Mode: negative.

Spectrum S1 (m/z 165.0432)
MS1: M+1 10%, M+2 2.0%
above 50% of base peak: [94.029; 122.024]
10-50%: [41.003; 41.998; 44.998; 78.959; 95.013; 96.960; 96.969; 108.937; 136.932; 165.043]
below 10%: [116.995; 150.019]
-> No confident formula. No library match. tR 5.9 min. Energy setting: 35.

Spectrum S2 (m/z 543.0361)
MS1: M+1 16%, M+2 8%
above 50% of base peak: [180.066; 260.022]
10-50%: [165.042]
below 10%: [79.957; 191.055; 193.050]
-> Tentative formulas, best first: C13H24N2O15PS2-, score 0.48. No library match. tR 5.9 min. Energy setting: 35.

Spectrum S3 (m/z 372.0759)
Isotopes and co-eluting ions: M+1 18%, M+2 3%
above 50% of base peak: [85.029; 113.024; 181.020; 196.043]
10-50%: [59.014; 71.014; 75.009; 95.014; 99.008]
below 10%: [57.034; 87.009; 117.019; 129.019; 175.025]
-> Mass differences fit C6H8O6 to 196.043. Fragments: 196.043 C9H10NO2S-, 113.024 C5H5O3-, 85.029 C4H5O2-, 59.014 C2H3O2-. Tentatively CSc1cc(NC(C)=O)ccc1OC1OC(C(=O)O)C(O)C(O)C1O or a related isomer (C15H19NO8S, [M-H]-). Likely class: Organooxygen compounds. Confidence 0.65. tR 6.0 min. Energy setting: 35.
Chance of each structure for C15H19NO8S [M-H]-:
  CSc1cc(NC(C)=O)ccc1OC1OC(C(=O)O)C(O)C(O)C1O (0.65)
  something else (0.35)

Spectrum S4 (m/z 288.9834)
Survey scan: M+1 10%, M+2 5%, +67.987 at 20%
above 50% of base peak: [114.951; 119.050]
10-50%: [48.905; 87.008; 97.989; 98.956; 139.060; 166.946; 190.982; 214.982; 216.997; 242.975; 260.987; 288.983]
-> Mass differences fit CO to 260.987, CH2O2 to 242.975, C2H2O3 to 214.982. No confident formula. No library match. tR 6.0 min. Energy setting: 35.

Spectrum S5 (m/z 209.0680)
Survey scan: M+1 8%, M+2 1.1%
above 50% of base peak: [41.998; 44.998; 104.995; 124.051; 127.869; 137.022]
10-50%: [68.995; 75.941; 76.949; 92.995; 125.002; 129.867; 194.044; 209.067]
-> Peaks explained: 124.051 C5H6N3O-, 44.998 CHO2-, 41.998 CNO-. Likely 1,3,7-trimethyluric acid, Cn1c(=O)c2c(nc(O)n2C)n(C)c1=O or a close isomer (C8H10N4O3, [M-H]-). Confidence 0.88. tR 6.0 min. Energy setting: 35.
Chance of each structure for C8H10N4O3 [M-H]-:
  1,3,7-trimethyluric acid, Cn1c(=O)c2c(nc(O)n2C)n(C)c1=O (0.39)
  1,7,9-trimethyl-3H-purine-2,6,8-trione, Cn1c(=O)[nH]c2c(c1=O)n(C)c(=O)n2C (0.07)
  1,3,9-trimethyluric acid, Cn1c(=O)c2[nH]c(=O)n(C)c2n(C)c1=O (0.04)
  something else (0.50)

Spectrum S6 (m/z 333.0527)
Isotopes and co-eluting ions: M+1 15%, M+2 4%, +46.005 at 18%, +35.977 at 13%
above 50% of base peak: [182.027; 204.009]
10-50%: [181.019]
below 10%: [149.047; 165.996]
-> Mass differences fit C5H7NO3 to 204.009. Tentatively Acetaminophen mercapturate, CC(=O)Nc1ccc(O)c(SCC(NC(C)=O)C(=O)O)c1 (C13H16N2O5S, [M+Na-2H]-). Another ion of the same compound would help confirm this. Confidence 0.65. tR 6.1 min. Energy setting: 35.

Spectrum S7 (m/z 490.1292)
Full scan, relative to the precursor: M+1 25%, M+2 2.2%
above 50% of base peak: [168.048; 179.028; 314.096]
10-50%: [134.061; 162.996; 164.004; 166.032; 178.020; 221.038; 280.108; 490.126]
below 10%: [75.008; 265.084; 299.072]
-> Mass differences fit C6H8O6 to 314.096. Assigned ions: 314.096 C16H16N3O2S-, 168.048 C8H10NOS-. Ion formula probably C22H24N3O8S-. Confidence 0.79. tR 6.3 min. Energy setting: 35.
Chance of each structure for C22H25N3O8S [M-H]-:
  COc1ccc2nc(SCc3c(C)c(=O)c(C)cn3C3OC(C(=O)O)C(O)C(O)C3O)[nH]c2c1 (in silico) (0.12)
  something else (0.88)

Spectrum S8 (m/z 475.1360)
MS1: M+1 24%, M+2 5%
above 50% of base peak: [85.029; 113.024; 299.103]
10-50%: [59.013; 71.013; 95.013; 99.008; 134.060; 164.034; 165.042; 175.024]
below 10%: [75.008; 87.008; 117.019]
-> Mass differences fit C6H8O6 to 299.103. Assigned ions: 299.103 C16H15N2O4-, 164.034 C8H6NO3-, 134.060 C8H8NO-, 113.024 C5H5O3-, 95.013 C5H3O2-, 85.029 C4H5O2-. Ion C22H23N2O10-, likely [M-H]- of C22H24N2O10; structure open. Confidence 0.77. tR 6.3 min. Energy setting: 35.

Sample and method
Species: Homo sapiens
Instrument: Thermo Orbitrap Fusion Lumos Tribrid
Time: day 28 after CAR T infusion
Treatment: CD19 CAR T cell therapy
Clinical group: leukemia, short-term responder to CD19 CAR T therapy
Method: reversed-phase negative
Material: bone marrow serum
Run details: outcome: Short term responders
Dataset: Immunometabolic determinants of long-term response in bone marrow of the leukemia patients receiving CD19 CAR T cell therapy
